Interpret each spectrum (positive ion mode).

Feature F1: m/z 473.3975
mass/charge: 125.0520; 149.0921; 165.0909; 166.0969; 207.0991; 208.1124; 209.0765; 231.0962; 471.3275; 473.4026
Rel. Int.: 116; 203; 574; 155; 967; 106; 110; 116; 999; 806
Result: Small ions: 165.0909 C10H13O2+, 149.0921 C5H13N2O3+. No confident formula. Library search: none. Retention time: 847 s.

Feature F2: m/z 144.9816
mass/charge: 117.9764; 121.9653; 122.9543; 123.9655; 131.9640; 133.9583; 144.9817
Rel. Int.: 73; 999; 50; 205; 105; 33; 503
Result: Likely inorganic or metal-containing ion. Confidence 0.80. Retention time: 840 s.

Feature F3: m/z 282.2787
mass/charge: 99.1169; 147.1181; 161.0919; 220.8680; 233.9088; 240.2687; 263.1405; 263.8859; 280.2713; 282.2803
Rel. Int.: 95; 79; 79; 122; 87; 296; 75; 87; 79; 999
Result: Losses from the precursor: C2H2O to 240.2687. Small ions: 99.1169 C7H15+. No confident formula. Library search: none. Retention time: 863 s.

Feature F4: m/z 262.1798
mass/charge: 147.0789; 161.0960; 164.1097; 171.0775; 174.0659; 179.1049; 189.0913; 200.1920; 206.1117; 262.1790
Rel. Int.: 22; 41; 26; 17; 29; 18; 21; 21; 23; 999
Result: The ion is C16H24NO2+. Retention time: 875 s.

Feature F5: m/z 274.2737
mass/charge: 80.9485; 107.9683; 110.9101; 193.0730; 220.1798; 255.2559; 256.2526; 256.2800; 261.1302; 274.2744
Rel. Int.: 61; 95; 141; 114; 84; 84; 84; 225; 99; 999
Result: Tentative composition C16H36NO2+. Retention time: 871 s.

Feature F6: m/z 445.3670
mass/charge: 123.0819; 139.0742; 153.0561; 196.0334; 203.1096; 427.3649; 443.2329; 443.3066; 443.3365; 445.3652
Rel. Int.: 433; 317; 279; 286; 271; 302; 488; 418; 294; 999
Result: Tentative composition C29H49O3+. The call may need more than this one scan. Retention time: 854 s.

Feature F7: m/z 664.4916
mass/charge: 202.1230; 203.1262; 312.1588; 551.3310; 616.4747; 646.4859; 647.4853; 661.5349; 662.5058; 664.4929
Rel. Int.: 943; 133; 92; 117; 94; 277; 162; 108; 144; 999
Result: No confident formula. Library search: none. Retention time: 841 s.

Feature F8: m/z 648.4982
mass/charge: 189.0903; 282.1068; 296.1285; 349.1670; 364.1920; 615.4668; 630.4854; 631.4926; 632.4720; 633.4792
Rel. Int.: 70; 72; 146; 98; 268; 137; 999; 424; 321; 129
label: C12H13O2+; -; C18H18NO3+; -; -; -; C42H64NO3+ (H2O lost); C42H65NO3+•; -; -
Result: Tentative composition C42H66NO4+. Confidence 0.51. Retention time: 843 s.

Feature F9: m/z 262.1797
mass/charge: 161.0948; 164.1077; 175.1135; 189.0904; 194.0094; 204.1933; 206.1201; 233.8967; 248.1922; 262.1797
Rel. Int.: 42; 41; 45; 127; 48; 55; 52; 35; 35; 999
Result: Tentative composition C16H24NO2+. Retention time: 849 s.

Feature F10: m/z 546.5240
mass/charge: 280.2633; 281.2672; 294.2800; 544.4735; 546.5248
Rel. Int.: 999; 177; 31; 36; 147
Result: Tentative formulas, best first: C36H68NO2+ 0.51. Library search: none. Retention time: 858 s.

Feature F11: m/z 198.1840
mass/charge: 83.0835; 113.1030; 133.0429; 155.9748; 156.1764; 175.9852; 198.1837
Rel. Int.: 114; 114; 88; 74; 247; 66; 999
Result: The ion is C12H24NO+. A better scan would help confirm this. Retention time: 859 s.

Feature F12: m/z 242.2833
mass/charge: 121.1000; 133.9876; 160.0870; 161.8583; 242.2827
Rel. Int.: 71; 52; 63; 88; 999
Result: Tentative composition C16H36N+. Retention time: 850 s.

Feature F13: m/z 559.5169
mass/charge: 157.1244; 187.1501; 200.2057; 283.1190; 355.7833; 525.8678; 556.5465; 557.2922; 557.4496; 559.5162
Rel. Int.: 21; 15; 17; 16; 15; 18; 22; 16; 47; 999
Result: The ion is C34H68N2NaO2+. Another ion of the same compound would help confirm this. Retention time: 863 s.

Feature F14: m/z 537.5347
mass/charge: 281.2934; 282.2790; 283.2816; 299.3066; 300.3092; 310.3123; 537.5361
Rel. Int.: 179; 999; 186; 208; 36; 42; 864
label: C18H37N2+; C18H36NO+; -; -; -; -; C34H69N2O2+ (precursor)
Result: Tentative composition C34H69N2O2+. The call may need more than this one scan. Confidence 0.74. Retention time: 865 s.
Ranked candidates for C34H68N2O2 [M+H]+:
N-[2-(hexadecanoylamino)ethyl]hexadecanamide, CCCCCCCCCCCCCCCC(=O)NCCNC(=O)CCCCCCCCCCCCCCC, p=42%
not listed, p=58%

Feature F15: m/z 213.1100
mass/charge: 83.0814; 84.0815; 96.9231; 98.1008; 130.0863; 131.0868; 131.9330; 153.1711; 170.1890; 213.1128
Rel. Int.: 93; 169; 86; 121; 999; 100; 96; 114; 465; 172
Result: No confident formula. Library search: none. Retention time: 868 s.

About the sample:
Organism or sample type: Mus musculus
Mass spectrometer: maXis
Project: CalTech murine model autism study
